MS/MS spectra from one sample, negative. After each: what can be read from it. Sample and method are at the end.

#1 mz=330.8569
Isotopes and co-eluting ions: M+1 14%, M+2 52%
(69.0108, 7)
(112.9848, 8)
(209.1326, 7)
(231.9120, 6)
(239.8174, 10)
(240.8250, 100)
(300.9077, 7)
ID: Reads as inorganic or metal-containing ion. This scan alone may not settle the call. Confidence 0.78. Retention time: 1751 s. Energy setting: 21.5.

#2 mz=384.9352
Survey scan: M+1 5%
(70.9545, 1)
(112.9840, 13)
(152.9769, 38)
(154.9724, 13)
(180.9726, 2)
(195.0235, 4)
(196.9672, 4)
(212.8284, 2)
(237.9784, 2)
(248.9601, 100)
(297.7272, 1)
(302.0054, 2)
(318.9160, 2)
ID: Reads as inorganic or metal-containing ion. Confidence 0.80. Retention time: 1751 s. Energy setting: 21.5.

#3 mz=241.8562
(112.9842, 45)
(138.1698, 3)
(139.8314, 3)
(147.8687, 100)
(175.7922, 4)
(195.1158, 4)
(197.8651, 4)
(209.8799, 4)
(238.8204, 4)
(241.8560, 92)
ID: Reads as inorganic or metal-containing ion. This scan alone may not settle the call. Confidence 0.78. Retention time: 1752 s. Energy setting: 21.5.

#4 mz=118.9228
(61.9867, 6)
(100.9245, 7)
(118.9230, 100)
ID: Reads as inorganic or metal-containing ion. This scan alone may not settle the call. Confidence 0.78. The spectrum may be mixed. Retention time: 1752 s. Energy setting: 21.5.

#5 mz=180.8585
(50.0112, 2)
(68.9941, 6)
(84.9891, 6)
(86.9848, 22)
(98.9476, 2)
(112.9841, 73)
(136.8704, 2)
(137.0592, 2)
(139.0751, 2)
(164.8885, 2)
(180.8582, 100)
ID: Reads as inorganic or metal-containing ion. Confidence 0.80. The spectrum may be mixed. Retention time: 1752 s. Energy setting: 21.5.

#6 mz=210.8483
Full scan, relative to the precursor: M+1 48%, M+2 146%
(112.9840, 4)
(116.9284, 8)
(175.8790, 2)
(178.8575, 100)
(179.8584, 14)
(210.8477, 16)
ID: Reads as inorganic or metal-containing ion. Confidence 0.80. Retention time: 1753 s. Energy setting: 21.5.

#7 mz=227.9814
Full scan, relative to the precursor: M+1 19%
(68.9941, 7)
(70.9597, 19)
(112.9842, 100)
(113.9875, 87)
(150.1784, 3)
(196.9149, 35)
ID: Reads as inorganic or metal-containing ion. Confidence 0.80. Retention time: 1753 s. Energy setting: 21.5.

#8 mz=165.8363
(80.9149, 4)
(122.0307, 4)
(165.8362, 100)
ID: Reads as inorganic or metal-containing ion. This scan alone may not settle the call. Confidence 0.78. Retention time: 1754 s. Energy setting: 21.5.

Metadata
Source: Solanum lycopersicum
Acquired on: Thermo Q Exactive Plus Orbitrap
Preparation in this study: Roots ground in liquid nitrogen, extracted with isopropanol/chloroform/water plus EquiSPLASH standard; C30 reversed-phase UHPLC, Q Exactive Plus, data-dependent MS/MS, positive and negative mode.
Strain: Moneymaker
Method: C30 reversed phase, negative mode
Extract: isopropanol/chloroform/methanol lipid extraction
Material: roots
Treatment: hypoxia (48 h waterlogging)
Dataset: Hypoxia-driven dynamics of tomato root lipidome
